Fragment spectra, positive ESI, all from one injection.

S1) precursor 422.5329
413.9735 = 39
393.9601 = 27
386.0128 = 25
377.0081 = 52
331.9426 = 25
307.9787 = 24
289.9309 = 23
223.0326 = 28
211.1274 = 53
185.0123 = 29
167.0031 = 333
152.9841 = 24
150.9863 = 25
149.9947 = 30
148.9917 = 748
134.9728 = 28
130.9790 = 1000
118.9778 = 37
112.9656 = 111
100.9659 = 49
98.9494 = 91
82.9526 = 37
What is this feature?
Likely inorganic or metal-containing ion. Confidence 0.80. tR 1 s.

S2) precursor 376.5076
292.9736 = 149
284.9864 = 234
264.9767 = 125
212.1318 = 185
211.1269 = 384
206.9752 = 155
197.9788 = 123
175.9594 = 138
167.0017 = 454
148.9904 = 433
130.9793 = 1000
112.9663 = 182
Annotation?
Likely inorganic or metal-containing ion. A better scan would help confirm this. Confidence 0.78. tR 1 s.

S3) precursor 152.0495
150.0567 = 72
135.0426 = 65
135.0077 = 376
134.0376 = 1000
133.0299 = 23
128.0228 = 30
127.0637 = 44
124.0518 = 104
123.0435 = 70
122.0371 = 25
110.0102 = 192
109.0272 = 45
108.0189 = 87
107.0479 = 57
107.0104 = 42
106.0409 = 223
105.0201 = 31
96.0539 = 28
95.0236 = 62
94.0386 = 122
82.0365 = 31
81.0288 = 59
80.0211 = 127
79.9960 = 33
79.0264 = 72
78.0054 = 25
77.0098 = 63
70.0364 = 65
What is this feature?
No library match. No formula scored well. Precursor loses H2O to 134.0376. tR 20 s.

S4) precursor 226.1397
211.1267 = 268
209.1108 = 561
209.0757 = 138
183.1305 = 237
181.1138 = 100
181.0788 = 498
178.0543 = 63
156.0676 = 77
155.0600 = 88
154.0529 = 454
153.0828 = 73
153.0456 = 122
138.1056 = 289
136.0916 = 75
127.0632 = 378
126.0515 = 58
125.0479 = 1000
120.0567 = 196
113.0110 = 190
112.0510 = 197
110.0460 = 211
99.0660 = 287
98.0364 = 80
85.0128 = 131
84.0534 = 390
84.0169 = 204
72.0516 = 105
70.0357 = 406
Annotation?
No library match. No formula scored well. Low-mass fragments fit 99.0660 C3H7N4+. tR 24 s.

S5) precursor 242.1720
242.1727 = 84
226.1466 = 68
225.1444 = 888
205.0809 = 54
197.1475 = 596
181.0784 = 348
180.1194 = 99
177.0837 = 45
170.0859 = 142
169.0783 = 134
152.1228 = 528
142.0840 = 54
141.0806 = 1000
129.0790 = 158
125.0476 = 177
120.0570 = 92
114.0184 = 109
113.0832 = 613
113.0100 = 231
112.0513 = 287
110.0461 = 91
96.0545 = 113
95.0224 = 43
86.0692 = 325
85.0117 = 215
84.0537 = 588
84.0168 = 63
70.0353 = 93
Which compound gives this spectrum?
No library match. No formula scored well. Precursor loses NH3 to 225.1444. tR 34 s.

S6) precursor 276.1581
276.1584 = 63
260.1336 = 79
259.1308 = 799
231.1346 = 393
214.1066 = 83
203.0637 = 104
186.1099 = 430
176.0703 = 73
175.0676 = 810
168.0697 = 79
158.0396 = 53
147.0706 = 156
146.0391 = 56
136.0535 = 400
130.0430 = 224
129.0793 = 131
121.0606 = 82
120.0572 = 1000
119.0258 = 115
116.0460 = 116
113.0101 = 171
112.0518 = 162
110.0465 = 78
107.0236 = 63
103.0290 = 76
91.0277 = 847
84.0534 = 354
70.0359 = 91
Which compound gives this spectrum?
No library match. No formula scored well. Precursor loses NH3 to 259.1308. tR 36 s.

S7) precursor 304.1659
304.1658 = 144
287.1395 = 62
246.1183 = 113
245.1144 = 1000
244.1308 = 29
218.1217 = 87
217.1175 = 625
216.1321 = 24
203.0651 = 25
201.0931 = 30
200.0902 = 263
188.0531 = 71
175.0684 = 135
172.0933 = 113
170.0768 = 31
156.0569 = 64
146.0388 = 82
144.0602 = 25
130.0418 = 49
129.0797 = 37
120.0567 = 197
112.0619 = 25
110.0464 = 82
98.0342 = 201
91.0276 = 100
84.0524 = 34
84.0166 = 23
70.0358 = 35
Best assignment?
Reads as magnesium adduct ion (MgC14H29O3Cl+). Confidence 0.91. tR 50 s.

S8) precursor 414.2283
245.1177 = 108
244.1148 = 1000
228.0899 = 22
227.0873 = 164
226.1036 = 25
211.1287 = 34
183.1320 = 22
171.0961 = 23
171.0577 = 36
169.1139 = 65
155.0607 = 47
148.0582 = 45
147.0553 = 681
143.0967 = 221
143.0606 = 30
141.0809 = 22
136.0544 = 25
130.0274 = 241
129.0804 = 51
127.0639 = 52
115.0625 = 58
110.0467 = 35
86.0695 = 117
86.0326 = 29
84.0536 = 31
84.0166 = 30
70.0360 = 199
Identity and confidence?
Reads as magnesium adduct ion (MgC18H36N3O4S+). Confidence 0.63. tR 65 s.

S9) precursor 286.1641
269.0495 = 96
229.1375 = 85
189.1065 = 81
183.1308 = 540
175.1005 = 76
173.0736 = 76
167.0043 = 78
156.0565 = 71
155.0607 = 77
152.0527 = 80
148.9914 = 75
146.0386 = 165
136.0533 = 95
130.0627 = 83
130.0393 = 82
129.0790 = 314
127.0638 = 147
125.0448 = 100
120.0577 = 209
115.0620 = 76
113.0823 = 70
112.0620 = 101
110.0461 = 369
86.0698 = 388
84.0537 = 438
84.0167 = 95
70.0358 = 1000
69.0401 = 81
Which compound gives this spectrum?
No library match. No formula scored well. Low-mass fragments fit 113.0823 C4H9N4+. tR 75 s.

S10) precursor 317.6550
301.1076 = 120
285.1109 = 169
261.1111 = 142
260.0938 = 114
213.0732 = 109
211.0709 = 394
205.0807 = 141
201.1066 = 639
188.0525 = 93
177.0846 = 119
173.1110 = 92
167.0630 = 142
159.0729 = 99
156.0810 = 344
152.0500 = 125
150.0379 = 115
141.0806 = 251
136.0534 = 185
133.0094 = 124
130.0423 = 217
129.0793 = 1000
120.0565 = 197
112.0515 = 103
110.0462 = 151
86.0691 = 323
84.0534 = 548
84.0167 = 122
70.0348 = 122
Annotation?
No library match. No formula scored well. tR 86 s.

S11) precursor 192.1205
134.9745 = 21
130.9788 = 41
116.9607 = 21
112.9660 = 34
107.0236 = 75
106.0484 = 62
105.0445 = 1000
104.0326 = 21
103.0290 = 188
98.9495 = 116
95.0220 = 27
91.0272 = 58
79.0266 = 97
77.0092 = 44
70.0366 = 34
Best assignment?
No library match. No formula scored well. tR 93 s.

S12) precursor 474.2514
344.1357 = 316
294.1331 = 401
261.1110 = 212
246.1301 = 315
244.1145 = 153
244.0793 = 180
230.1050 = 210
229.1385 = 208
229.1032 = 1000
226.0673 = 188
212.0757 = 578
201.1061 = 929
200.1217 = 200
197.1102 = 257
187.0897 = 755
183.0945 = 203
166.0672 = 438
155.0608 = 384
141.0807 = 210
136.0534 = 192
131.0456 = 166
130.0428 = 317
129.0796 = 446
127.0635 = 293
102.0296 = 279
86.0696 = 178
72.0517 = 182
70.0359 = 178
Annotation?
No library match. No formula scored well. Low-mass fragments fit 155.0608 C10H7N2+. tR 103 s.

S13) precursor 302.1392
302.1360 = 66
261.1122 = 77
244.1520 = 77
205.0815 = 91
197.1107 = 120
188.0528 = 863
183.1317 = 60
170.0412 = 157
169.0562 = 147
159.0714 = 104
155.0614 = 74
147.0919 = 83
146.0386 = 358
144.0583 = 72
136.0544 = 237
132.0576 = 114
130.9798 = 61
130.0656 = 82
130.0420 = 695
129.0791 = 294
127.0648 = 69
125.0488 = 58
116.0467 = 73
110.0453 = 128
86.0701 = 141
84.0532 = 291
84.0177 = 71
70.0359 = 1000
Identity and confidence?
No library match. No formula scored well. Low-mass fragments fit 147.0919 C9H11N2+, 130.0656 C9H8N+. tR 104 s.

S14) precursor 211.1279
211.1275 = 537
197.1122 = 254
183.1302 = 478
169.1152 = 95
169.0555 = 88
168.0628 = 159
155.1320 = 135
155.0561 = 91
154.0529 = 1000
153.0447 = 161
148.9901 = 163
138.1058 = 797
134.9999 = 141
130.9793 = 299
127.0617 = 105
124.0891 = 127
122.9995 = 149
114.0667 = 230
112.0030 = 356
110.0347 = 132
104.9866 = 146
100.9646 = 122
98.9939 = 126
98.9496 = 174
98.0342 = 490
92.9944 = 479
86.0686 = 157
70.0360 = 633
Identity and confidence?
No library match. No formula scored well. tR 113 s.

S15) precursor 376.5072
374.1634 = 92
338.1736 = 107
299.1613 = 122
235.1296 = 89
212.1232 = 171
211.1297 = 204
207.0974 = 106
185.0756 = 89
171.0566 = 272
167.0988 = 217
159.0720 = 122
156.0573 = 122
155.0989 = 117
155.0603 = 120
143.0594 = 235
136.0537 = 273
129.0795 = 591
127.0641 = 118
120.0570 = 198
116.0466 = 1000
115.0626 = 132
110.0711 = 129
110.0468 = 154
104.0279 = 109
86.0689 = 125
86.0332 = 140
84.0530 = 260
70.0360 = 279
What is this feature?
Likely inorganic or metal-containing ion. A better scan would help confirm this. Confidence 0.78. tR 115 s.

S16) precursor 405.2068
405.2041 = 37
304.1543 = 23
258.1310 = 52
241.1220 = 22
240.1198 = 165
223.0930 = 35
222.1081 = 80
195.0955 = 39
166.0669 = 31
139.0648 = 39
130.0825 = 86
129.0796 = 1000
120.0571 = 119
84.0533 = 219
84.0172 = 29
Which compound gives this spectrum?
Reads as magnesium adduct ion (MgC14H34N2O8Na+). Confidence 0.58. tR 124 s.

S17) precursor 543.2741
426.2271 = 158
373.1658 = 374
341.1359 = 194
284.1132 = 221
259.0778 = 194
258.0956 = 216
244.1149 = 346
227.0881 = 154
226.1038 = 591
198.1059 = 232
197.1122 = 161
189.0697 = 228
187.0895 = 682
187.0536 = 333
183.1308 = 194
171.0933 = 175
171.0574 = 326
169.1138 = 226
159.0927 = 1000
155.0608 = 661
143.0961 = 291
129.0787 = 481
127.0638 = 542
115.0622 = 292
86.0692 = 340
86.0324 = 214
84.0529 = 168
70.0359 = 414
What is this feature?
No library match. No formula scored well. Low-mass fragments fit 155.0608 C10H7N2+. tR 128 s.

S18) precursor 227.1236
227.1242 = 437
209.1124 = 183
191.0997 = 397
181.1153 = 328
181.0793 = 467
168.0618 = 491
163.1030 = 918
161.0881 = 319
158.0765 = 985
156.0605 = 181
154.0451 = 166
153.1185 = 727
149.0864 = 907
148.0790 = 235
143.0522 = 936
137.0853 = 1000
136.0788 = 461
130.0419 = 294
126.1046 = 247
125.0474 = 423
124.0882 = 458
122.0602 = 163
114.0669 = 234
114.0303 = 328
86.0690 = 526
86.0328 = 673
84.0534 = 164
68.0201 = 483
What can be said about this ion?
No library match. No formula scored well. Precursor loses H2O to 209.1124. tR 134 s.

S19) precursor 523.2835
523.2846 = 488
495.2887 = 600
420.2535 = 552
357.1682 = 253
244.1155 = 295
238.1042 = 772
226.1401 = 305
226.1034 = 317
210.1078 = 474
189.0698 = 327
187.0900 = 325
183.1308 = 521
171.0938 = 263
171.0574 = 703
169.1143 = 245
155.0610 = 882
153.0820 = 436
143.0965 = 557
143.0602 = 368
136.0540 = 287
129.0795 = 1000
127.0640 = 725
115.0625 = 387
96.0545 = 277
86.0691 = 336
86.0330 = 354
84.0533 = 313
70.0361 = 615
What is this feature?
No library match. No formula scored well. Precursor loses CO to 495.2887. Low-mass fragments fit 143.0602 C9H7N2+. tR 143 s.

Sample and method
Organism: Staphylococcus sp.
MS platform: impact HD
Study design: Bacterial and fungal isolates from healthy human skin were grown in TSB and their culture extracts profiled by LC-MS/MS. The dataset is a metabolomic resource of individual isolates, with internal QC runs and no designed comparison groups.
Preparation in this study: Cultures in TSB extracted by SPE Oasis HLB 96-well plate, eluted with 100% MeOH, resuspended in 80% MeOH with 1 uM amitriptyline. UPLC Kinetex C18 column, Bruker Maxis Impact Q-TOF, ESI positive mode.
Medium: TSB
Extract: SPE HLB, 100% MeOH elution
Setting: human skin isolate
Material: culture extract of skin isolate
Data set: Human Skin Microbiome Isolates
Keywords: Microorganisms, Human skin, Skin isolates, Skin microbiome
